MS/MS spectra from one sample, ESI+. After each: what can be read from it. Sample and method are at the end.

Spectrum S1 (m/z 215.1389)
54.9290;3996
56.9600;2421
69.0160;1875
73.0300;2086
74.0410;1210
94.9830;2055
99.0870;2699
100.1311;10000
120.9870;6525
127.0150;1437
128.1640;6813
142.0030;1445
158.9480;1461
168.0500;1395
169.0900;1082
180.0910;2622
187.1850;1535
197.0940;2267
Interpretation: Tentative composition C10H19N2O3+. Some main peaks are unassigned, so the spectrum may be mixed. Observed at 3394 s.

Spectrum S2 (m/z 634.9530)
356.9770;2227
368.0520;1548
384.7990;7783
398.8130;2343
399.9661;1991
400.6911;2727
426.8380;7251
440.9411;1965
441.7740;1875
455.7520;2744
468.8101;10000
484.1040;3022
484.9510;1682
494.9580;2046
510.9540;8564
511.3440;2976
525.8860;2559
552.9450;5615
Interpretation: Likely inorganic or metal-containing ion. Observed at 3394 s.

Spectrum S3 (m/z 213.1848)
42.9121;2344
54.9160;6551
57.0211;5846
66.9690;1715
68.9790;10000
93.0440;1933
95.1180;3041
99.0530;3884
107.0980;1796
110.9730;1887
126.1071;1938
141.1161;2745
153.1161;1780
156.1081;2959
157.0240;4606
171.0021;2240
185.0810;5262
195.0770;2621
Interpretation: Tentative composition C13H25O2+. Some main peaks are unassigned, so the spectrum may be mixed. Observed at 3395 s.

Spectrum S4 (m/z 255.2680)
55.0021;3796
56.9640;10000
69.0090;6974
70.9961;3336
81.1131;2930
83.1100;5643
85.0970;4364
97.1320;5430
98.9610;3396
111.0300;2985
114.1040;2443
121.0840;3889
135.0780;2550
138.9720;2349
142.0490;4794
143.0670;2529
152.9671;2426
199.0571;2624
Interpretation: No annotation. Observed at 3395 s.

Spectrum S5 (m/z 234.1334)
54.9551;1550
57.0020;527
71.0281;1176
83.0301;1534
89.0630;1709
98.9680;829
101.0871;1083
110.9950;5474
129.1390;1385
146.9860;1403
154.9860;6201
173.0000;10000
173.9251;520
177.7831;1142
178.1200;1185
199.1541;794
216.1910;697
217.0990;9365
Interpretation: Tentative composition C10H20NO5+. This scan alone may not settle the call. Some main peaks are unassigned, so the spectrum may be mixed. Observed at 3395 s.

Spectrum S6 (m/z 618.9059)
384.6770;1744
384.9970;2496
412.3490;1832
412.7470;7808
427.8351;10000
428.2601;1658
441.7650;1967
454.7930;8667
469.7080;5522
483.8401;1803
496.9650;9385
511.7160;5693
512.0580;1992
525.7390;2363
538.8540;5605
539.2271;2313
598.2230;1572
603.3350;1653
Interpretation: Likely inorganic or metal-containing ion. Observed at 3396 s.

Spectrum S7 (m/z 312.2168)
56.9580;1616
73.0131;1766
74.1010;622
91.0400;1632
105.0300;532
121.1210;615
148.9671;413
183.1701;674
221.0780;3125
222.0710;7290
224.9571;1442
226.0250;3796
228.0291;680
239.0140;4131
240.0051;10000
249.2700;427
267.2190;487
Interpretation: Tentative composition C17H30NO4+. Some main peaks are unassigned, so the spectrum may be mixed. Observed at 3397 s.

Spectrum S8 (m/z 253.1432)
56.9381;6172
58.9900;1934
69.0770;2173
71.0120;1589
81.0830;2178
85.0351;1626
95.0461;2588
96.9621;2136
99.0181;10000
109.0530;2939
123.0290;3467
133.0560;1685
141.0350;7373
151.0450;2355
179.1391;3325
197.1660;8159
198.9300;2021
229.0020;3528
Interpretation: No annotation. Observed at 3397 s.

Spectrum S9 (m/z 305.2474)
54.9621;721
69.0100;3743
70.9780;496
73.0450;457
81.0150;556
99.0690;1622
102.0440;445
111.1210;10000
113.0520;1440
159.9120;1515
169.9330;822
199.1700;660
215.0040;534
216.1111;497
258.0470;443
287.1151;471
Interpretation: Tentative composition C20H33O2+. Some main peaks are unassigned, so the spectrum may be mixed. Observed at 3397 s.

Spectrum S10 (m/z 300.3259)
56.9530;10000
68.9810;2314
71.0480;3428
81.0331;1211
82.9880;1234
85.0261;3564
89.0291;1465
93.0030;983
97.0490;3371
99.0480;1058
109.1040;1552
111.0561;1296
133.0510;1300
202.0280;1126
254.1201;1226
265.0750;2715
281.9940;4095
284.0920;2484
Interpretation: Unknown. Observed at 3397 s.

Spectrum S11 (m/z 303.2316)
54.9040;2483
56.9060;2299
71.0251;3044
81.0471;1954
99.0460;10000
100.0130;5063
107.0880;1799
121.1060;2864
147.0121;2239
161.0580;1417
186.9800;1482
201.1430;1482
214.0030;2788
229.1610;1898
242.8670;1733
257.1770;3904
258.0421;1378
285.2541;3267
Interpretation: Tentative composition C20H31O2+. Some main peaks are unassigned, so the spectrum may be mixed. Observed at 3397 s.

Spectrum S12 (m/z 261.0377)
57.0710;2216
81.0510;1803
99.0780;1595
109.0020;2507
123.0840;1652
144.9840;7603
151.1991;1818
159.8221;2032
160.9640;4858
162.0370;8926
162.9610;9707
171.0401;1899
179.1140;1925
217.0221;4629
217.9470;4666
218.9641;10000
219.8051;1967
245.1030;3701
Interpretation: No confident match or formula. Observed at 3398 s.

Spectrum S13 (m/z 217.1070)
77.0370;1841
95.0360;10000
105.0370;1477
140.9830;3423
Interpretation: Tentative composition C10H17O5+. Another ion of the same compound would help confirm this. Some main peaks are unassigned, so the spectrum may be mixed. Observed at 3398 s.

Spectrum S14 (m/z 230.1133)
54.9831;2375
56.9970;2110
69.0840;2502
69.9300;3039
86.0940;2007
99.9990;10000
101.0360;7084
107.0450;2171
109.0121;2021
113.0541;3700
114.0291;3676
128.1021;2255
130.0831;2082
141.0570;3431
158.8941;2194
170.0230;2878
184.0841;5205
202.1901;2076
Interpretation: No annotation. Observed at 3400 s.

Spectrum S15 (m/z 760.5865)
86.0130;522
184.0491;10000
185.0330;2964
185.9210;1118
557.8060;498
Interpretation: Tentative composition C42H83NO8P+. This scan alone may not settle the call. Observed at 3401 s.

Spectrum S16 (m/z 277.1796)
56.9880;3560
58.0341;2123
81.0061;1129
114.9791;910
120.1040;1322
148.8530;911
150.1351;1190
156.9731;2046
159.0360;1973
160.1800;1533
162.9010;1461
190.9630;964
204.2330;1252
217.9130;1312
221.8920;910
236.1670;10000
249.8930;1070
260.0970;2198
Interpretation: Tentative composition C17H25O3+. Another ion of the same compound would help confirm this. Some main peaks are unassigned, so the spectrum may be mixed. Observed at 3401 s.

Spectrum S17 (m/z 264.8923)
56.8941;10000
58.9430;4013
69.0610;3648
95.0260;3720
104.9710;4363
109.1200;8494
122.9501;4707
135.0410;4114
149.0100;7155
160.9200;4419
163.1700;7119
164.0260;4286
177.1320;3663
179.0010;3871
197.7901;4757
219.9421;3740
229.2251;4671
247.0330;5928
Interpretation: No confident match or formula. Observed at 3401 s.

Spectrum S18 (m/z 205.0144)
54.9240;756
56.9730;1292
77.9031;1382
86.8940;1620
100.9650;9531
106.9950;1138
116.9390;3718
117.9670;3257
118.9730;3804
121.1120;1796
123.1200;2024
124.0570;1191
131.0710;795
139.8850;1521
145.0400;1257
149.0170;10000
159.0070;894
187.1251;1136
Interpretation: Likely inorganic or metal-containing ion. This scan alone may not settle the call. Observed at 3402 s.

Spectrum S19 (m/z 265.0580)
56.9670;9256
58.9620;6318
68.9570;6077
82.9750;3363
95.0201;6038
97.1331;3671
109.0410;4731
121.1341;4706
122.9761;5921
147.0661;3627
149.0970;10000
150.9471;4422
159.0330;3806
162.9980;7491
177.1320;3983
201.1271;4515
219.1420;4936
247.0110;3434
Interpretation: Unassigned. Observed at 3402 s.

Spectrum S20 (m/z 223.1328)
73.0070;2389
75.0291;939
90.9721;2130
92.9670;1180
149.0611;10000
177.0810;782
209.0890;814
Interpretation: Tentative composition C13H19O3+. Observed at 3403 s.

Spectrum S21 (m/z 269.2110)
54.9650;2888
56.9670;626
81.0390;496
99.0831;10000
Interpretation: Tentative composition C16H29O3+. Another ion of the same compound would help confirm this. Some main peaks are unassigned, so the spectrum may be mixed. Observed at 3404 s.

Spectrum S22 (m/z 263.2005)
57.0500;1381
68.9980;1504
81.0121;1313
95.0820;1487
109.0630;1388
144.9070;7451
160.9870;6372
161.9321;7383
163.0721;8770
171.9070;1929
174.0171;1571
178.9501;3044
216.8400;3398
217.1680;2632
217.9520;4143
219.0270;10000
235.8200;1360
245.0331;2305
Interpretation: Tentative composition C17H27O2+. Some main peaks are unassigned, so the spectrum may be mixed. Observed at 3405 s.

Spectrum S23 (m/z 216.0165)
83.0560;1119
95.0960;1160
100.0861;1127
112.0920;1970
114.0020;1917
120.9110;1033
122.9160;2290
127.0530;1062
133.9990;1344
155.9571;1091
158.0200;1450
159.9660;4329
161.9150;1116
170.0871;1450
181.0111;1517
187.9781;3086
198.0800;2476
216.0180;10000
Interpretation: Unknown. Observed at 3406 s.

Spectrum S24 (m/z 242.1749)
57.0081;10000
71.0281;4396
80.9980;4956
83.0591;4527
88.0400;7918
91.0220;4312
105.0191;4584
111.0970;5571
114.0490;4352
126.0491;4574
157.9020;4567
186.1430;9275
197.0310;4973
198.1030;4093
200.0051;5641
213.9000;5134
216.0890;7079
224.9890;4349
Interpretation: Tentative composition C13H24NO3+. Observed at 3406 s.

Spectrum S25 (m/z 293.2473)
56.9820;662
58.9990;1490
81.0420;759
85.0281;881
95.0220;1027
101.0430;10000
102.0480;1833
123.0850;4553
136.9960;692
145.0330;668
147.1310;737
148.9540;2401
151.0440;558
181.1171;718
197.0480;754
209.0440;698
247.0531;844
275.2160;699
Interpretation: No confident match or formula. Observed at 3406 s.

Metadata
Species: Homo sapiens
Acquired on: Orbitrap Eclipse
Study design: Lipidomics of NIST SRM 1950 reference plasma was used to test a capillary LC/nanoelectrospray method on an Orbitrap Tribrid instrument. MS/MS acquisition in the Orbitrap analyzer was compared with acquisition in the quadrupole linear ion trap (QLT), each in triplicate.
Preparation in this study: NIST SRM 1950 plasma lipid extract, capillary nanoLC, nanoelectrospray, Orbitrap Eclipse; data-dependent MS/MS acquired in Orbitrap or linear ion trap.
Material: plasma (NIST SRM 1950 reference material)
Method: MS/MS in quadrupole linear ion trap
Dataset: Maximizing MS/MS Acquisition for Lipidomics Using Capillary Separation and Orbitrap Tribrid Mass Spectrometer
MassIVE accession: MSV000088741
